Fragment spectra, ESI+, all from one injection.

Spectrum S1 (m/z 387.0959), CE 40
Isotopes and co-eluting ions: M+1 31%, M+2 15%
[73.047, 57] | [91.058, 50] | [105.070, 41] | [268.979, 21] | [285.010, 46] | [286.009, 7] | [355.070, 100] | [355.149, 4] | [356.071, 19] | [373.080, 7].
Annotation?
Reads as siloxane background ion. Retention time: 8.4 min.

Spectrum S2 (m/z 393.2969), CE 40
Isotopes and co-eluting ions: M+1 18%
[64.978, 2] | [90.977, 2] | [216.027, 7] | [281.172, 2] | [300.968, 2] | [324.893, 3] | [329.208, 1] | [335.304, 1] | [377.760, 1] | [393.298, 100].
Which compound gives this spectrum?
No confident formula. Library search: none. Retention time: 8.4 min.

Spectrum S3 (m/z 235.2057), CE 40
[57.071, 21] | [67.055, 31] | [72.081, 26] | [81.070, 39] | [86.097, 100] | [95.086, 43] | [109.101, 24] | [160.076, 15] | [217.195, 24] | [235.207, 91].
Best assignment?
Low-mass fragments fit 109.101 C8H13+, 95.086 C7H11+, 81.070 C6H9+, 67.055 C5H7+, 57.071 C4H9+. No confident formula. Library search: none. The spectrum may be mixed. Retention time: 8.3 min.

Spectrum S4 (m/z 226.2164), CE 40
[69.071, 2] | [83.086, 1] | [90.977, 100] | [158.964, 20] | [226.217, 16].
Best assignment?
Composition C14H28NO+; not identified further. A better scan would help confirm this. Some main peaks are unassigned, so the spectrum may be mixed. The spectrum may be mixed. Retention time: 8.4 min.

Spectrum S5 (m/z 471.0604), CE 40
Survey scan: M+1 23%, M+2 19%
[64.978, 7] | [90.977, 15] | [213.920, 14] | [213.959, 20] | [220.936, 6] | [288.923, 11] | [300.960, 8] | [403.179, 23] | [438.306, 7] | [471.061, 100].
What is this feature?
Reads as inorganic or metal-containing ion. Retention time: 8.4 min.

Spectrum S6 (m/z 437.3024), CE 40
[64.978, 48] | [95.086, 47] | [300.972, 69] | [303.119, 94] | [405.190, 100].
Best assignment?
Composition C27H42NaO3+; not identified further. Another ion of the same compound would help confirm this. The spectrum may be mixed. Retention time: 8.4 min.

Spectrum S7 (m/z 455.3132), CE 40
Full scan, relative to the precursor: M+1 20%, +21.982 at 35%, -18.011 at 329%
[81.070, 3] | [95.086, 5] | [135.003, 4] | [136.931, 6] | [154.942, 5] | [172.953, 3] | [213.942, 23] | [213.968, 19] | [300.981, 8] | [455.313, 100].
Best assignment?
Low-mass fragments fit 95.086 C7H11+, 81.070 C6H9+. No confident formula. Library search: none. Retention time: 8.4 min.

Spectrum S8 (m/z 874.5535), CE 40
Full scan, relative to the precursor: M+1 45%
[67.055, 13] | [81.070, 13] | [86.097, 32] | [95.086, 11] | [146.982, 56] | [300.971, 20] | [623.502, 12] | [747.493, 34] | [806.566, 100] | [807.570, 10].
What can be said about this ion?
Low-mass fragments fit 95.086 C7H11+, 86.097 C5H12N+, 81.070 C6H9+, 67.055 C5H7+. Possible markers: 86.097 (leucine or isoleucine immonium). No confident formula. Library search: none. Retention time: 8.4 min.

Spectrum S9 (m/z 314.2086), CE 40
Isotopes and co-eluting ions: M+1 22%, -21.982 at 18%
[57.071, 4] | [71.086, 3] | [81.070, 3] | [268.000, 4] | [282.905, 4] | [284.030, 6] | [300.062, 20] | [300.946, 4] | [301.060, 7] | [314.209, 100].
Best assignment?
Low-mass fragments fit 81.070 C6H9+, 71.086 C5H11+, 57.071 C4H9+. No confident formula. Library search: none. Retention time: 8.3 min.

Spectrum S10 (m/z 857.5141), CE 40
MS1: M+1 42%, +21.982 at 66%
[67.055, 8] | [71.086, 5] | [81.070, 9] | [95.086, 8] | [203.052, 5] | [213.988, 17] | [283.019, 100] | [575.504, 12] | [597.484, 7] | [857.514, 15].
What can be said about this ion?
C43H79NaO13P+; most likely C43H79O13P as [M+Na]+. No structure assigned. Likely class: Glycerophospholipids. A better scan would help confirm this. Retention time: 8.4 min.
Peak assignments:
  67.055 C5H7+
  71.086 C5H11+
  81.070 C6H9+
  95.086 C7H11+
  203.052 C6H12NaO6+
  283.019 C6H13NaO9P+
  857.514 C43H79NaO13P+ (precursor)

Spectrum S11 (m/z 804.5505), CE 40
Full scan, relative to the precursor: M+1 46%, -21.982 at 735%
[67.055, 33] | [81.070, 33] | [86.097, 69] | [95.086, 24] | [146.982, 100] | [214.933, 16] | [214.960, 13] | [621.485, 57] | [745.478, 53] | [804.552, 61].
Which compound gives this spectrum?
A weak lead: PC 36:4, C44H80NO8P, [M+Na]+. Retention time: 8.4 min.
Peak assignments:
  67.055 C5H7+
  81.070 C6H9+
  86.097 C5H12N+
  95.086 C7H11+
  146.982 C2H5NaO4P+
  214.960 C4H3NNaO6P+•
  745.478 C41H71NaO8P+
  804.552 C44H80NNaO8P+ (precursor)

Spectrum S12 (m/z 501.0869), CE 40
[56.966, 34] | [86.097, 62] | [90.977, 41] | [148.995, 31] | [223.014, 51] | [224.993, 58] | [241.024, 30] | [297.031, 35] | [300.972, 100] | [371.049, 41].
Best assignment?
Ion formula probably C23H21F3KN2O3S+. Another ion of the same compound would help confirm this. The spectrum may be mixed. Retention time: 8.4 min.
Peak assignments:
  86.097 C5H12N+
  148.995 C2H7FKN2S+

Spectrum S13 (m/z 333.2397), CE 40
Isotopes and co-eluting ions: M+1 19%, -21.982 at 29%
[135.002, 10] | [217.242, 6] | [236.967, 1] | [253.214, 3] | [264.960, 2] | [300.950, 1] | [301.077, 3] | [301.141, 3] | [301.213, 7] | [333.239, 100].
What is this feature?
Composition C19H34NaO3+; not identified further. Another ion of the same compound would help confirm this. Retention time: 8.4 min.

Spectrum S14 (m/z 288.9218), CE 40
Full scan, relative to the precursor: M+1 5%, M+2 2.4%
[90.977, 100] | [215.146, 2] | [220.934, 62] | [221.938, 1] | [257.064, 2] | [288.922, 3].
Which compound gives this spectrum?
Reads as inorganic or metal-containing ion. Retention time: 8.4 min.

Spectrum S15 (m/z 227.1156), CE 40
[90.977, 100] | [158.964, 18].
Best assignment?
Composition C12H16N2NaO+; not identified further. Another ion of the same compound would help confirm this. Some main peaks are unassigned, so the spectrum may be mixed. The spectrum may be mixed. Retention time: 8.4 min.

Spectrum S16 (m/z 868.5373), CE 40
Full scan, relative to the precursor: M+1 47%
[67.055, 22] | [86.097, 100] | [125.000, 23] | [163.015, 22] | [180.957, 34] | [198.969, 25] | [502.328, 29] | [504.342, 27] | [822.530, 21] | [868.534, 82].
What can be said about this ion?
Low-mass fragments fit 86.097 C5H12N+, 67.055 C5H7+. No confident formula. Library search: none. Retention time: 8.3 min.

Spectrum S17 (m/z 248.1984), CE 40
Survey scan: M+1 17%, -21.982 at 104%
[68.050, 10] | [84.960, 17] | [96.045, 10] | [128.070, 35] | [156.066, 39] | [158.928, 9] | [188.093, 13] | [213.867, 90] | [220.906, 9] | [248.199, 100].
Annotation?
Composition C14H27NNaO+; not identified further. Another ion of the same compound would help confirm this. Some main peaks are unassigned, so the spectrum may be mixed. Retention time: 8.4 min.

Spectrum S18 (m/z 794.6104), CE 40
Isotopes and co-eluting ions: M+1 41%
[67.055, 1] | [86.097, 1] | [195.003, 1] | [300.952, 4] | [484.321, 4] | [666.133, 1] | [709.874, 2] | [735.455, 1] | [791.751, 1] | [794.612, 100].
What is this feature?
Low-mass fragments fit 86.097 C5H12N+, 67.055 C5H7+. Possible markers: 86.097 (leucine or isoleucine immonium). No confident formula. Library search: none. Retention time: 8.4 min.

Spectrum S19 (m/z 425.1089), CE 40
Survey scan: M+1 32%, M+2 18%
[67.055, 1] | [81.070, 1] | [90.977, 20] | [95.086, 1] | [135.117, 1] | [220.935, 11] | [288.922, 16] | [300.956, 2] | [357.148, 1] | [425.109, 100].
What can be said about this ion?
Low-mass fragments fit 95.086 C7H11+, 81.070 C6H9+, 67.055 C5H7+. No confident formula. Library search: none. Retention time: 8.4 min.

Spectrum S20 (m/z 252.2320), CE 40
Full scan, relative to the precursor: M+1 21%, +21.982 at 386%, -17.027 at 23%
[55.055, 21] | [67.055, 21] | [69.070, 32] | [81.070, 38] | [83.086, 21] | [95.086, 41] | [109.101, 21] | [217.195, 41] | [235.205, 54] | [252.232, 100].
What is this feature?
A weak lead: FA 16:2 amide, C16H29NO, [M+H]+. Retention time: 8.3 min.
Peak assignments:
  55.055 C4H7+
  67.055 C5H7+
  69.070 C5H9+
  81.070 C6H9+
  83.086 C6H11+
  95.086 C7H11+
  109.101 C8H13+
  217.195 C16H25+
  235.205 C16H27O+
  252.232 C16H30NO+ (precursor)

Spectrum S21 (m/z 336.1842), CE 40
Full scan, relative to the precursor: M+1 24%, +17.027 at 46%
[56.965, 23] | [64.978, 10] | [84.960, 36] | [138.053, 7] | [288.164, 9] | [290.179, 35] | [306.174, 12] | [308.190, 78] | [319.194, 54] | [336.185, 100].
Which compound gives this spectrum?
Likely calcium adduct ion: CaC17H30NO3+. Retention time: 8.4 min.

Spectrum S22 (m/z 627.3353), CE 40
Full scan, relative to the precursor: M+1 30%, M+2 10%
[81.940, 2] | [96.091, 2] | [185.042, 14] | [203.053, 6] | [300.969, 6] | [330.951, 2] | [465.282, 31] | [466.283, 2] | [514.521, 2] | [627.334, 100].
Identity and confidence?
Ion formula probably C30H52NaO12+. A better scan would help confirm this. Retention time: 8.4 min.
Peak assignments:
  185.042 C6H10NaO5+
  203.053 C6H12NaO6+
  465.282 C24H42NaO7+
  627.334 C30H52NaO12+ (precursor)
Candidates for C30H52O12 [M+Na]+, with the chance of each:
  CCCCCC=CCC=CCCCCCCCC(=O)OCC1(OC2OC(CO)C(O)C(O)C2O)OC(CO)C(O)C1O (0.12)
  CCCCCC=CCC=CCCCCCCCC(=O)OC1C(O)C(CO)OC1(CO)OC1OC(CO)C(O)C(O)C1O (0.08)
  CCCCCCCCCCCCCCCCCC(=O)OCC(O)C1OC(=O)C(OC2OC(CO)C(O)C(O)C2O)=C1O (0.04)
  CCCCCC=CCC=CCCCCCCCC(=O)OCC1OC(OC2(CO)OC(CO)C(O)C2O)C(O)C(O)C1O (0.04)
  CCCCCC=CCC=CCCCCCCCC(=O)OCC1OC(CO)(OC2OC(CO)C(O)C(O)C2O)C(O)C1O (0.04)
  not listed (0.68)

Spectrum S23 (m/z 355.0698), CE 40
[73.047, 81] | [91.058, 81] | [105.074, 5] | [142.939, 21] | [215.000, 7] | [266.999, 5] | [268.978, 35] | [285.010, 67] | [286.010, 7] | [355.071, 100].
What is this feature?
Reads as siloxane background ion. The spectrum may be mixed. Retention time: 8.4 min.

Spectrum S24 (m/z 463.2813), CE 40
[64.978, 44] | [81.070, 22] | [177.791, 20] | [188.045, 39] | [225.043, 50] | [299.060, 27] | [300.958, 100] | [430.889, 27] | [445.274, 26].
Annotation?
Low-mass fragments fit 81.070 C6H9+. No confident formula. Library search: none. The spectrum may be mixed. Retention time: 8.4 min.

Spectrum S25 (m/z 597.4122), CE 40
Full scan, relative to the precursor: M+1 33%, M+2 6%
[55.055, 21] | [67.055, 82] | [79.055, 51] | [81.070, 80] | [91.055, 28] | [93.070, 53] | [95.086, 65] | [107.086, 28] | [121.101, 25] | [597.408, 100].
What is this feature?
Low-mass fragments fit 121.101 C9H13+, 107.086 C8H11+, 95.086 C7H11+, 93.070 C7H9+, 91.055 C7H7+, 81.070 C6H9+, 79.055 C6H7+, 67.055 C5H7+, 55.055 C4H7+. Possible markers: 91.055 (benzyl or tropylium). Tentative formulas, best first: C30H62O9P+ (93% of fragment height); C37H57O6+ (93% of fragment height); C32H57N2O8+ (93% of fragment height). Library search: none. Retention time: 8.4 min.

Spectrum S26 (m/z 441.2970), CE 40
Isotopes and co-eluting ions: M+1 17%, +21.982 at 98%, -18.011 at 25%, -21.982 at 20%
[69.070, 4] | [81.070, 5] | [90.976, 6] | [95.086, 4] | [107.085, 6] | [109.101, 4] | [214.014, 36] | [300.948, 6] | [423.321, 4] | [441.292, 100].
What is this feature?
Low-mass fragments fit 109.101 C8H13+, 95.086 C7H11+, 81.070 C6H9+, 69.070 C5H9+. No confident formula. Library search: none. Retention time: 8.4 min.

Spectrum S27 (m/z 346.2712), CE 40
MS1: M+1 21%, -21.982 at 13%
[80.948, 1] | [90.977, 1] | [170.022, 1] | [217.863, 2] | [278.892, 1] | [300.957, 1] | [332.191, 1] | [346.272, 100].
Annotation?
Composition C20H37NNaO2+; not identified further. Another ion of the same compound would help confirm this. Retention time: 8.4 min.

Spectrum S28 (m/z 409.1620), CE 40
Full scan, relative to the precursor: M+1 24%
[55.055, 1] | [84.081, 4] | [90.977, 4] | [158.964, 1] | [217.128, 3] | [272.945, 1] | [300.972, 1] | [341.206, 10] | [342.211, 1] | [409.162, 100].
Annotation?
Low-mass fragments fit 84.081 C5H10N+, 55.055 C4H7+. Possible markers: 84.081 (lysine or pipecolate immonium). No confident formula. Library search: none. Retention time: 8.3 min.

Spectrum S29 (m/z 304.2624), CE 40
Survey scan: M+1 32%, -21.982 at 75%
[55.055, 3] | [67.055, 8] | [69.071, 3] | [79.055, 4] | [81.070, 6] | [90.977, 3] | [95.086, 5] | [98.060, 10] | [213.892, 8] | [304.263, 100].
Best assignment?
Ion formula probably C18H35NNaO+. Another ion of the same compound would help confirm this. Retention time: 8.4 min.
Peak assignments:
  55.055 C4H7+
  67.055 C5H7+
  69.071 C5H9+
  79.055 C6H7+
  81.070 C6H9+
  95.086 C7H11+
  98.060 C5H8NO+
  304.263 C18H35NNaO+ (precursor)

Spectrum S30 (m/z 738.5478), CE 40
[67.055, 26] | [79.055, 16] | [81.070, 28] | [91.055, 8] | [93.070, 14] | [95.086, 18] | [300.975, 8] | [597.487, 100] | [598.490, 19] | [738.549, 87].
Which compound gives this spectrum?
Low-mass fragments fit 95.086 C7H11+, 93.070 C7H9+, 91.055 C7H7+, 81.070 C6H9+, 79.055 C6H7+, 67.055 C5H7+. No confident formula. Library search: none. The spectrum may be mixed. Retention time: 8.4 min.

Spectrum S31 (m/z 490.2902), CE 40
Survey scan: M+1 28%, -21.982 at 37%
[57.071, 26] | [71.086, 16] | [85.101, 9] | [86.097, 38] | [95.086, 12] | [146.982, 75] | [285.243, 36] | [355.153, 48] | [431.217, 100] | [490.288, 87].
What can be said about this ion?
Precursor loses C3H9N to 431.217. Tentative formulas, best first: C22H46NNaO7P+ (75% of fragment height). The first would be C22H46NO7P as [M+Na]+. Assuming C22H46NNaO7P+: main product ions: 431.217 C19H37NaO7P+, 285.243 C17H33O3+, 146.982 C2H5NaO4P+, 95.086 C7H11+, 86.097 C5H12N+, 85.101 C6H13+, 71.086 C5H11+, 57.071 C4H9+. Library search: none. Retention time: 8.4 min.

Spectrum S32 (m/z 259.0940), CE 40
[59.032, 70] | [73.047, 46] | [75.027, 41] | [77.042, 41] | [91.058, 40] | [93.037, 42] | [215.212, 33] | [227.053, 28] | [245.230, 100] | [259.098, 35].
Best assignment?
No confident formula. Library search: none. The spectrum may be mixed. Retention time: 8.3 min.

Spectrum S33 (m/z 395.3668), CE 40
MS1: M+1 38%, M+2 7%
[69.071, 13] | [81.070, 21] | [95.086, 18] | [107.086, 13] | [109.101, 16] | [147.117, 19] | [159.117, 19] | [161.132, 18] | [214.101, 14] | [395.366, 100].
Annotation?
Low-mass fragments fit 161.132 C12H17+, 159.117 C12H15+, 147.117 C11H15+, 109.101 C8H13+, 107.086 C8H11+, 95.086 C7H11+, 81.070 C6H9+, 69.071 C5H9+. No confident formula. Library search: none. Retention time: 8.4 min.

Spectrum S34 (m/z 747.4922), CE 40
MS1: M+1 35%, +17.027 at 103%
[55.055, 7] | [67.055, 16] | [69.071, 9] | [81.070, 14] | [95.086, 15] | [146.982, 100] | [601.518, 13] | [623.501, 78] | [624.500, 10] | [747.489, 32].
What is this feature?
Low-mass fragments fit 95.086 C7H11+, 81.070 C6H9+, 69.071 C5H9+, 67.055 C5H7+, 55.055 C4H7+. Tentative formulas, best first: C41H73NaO8P+ (100% of fragment height). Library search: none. Retention time: 8.4 min.

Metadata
Organism: Triticum aestivum
Instrument: Thermo Q Exactive HF-X Orbitrap
Material: grain
Extract: 80% methanol
Strain: Zhengmai 7698
Method: positive polarity, C18
Sample metadata: chromatography: Reversed phase; Thermo Hypersil GOLD C18 (100 x 2.1mm, 1.9um); sample source: wheat grains
Data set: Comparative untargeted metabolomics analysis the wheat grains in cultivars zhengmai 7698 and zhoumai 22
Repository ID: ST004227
